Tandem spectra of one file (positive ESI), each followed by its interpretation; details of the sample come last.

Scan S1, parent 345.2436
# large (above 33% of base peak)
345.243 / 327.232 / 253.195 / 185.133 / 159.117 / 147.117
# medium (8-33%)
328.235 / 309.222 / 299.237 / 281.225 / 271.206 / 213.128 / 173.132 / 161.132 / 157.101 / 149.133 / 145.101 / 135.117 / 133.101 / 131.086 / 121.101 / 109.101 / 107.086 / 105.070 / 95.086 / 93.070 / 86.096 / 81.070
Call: Mass differences fit 2 H2O to 309.222. By mass alone: 173.132 C13H17+, 161.132 C12H17+, 159.117 C12H15+, 157.101 C12H13+, 149.133 C11H17+, 147.117 C11H15+, 145.101 C11H13+, 135.117 C10H15+, 133.101 C10H13+, 131.086 C10H11+, 121.101 C9H13+, 109.101 C8H13+, 107.086 C8H11+, 105.070 C8H9+, 95.086 C7H11+, 93.070 C7H9+, 86.096 C5H12N+, 81.070 C6H9+. It comes off at 4.1 min.

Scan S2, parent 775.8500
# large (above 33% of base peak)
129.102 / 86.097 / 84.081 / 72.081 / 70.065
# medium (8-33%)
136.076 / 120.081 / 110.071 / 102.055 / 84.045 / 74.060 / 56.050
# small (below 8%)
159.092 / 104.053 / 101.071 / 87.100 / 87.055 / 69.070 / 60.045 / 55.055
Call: By mass alone: 136.076 C8H10NO+, 129.102 C6H13N2O+, 120.081 C8H10N+, 110.071 C5H8N3+, 102.055 C4H8NO2+, 101.071 C4H9N2O+, 86.097 C5H12N+, 84.081 C5H10N+, 84.045 C4H6NO+, 74.060 C3H8NO+, 72.081 C4H10N+, 70.065 C4H8N+, 56.050 C3H6N+. It comes off at 4.6 min.

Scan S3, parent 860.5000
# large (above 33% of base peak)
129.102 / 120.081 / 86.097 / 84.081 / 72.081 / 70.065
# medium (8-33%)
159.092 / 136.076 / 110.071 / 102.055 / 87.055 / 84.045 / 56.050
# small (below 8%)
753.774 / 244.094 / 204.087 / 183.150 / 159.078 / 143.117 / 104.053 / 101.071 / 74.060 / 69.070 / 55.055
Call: By mass alone: 159.092 C10H11N2+, 136.076 C8H10NO+, 129.102 C6H13N2O+, 120.081 C8H10N+, 110.071 C5H8N3+, 102.055 C4H8NO2+, 87.055 C3H7N2O+, 86.097 C5H12N+, 84.081 C5H10N+, 84.045 C4H6NO+, 74.060 C3H8NO+, 72.081 C4H10N+, 70.065 C4H8N+, 56.050 C3H6N+, 55.055 C4H7+. It comes off at 4.9 min.

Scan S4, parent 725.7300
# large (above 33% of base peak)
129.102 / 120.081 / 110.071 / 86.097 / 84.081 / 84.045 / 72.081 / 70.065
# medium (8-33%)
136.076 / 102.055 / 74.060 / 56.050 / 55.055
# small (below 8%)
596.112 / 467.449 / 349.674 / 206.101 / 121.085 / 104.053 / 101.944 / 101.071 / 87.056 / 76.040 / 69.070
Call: By mass alone: 136.076 C8H10NO+, 129.102 C6H13N2O+, 120.081 C8H10N+, 110.071 C5H8N3+, 102.055 C4H8NO2+, 101.071 C4H9N2O+, 87.056 C3H7N2O+, 86.097 C5H12N+, 84.081 C5H10N+, 84.045 C4H6NO+, 76.040 C2H6NO2+, 74.060 C3H8NO+, 72.081 C4H10N+, 70.065 C4H8N+, 69.070 C5H9+, 56.050 C3H6N+, 55.055 C4H7+. Tentative formulas, best first: C49H93N2O+, score 0.16. It comes off at 5.2 min.

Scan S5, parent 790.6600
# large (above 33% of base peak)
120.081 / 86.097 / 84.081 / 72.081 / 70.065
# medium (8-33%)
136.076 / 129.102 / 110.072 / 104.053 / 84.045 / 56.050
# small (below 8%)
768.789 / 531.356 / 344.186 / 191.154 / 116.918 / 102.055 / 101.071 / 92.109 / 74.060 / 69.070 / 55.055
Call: By mass alone: 136.076 C8H10NO+, 129.102 C6H13N2O+, 120.081 C8H10N+, 110.072 C5H8N3+, 102.055 C4H8NO2+, 86.097 C5H12N+, 84.081 C5H10N+, 84.045 C4H6NO+, 74.060 C3H8NO+, 72.081 C4H10N+, 70.065 C4H8N+, 56.050 C3H6N+. It comes off at 5.2 min.

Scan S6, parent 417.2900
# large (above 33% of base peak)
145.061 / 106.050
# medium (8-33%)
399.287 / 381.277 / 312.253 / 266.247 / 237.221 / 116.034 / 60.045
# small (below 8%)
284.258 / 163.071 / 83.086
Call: By mass alone: 145.061 C5H9N2O3+, 116.034 C4H6NO3+, 106.050 C3H8NO3+, 83.086 C6H11+, 60.045 C2H6NO+. It comes off at 6.0 min.

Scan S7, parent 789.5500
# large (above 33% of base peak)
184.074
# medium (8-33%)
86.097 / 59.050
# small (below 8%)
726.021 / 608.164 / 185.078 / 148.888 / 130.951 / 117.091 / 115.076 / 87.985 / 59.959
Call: Tentatively the lipid PS 36:2 (C42H78NO10P, [M+H]+). What was isolated is the M+1 isotope of that ion. Confidence 0.51. It comes off at 8.0 min.

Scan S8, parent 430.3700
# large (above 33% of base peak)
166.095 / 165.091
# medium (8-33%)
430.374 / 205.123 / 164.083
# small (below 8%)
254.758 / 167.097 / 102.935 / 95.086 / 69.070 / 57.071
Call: By mass alone: 165.091 C10H13O2+, 69.070 C5H9+. It comes off at 8.7 min.

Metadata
Source: Mus musculus
MS platform: Q Exactive
Method: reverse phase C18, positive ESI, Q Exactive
Extract: methanol-water (1:1)
Study: ABX 3D Mouse Plates 1-16
Tags: 3DMouse
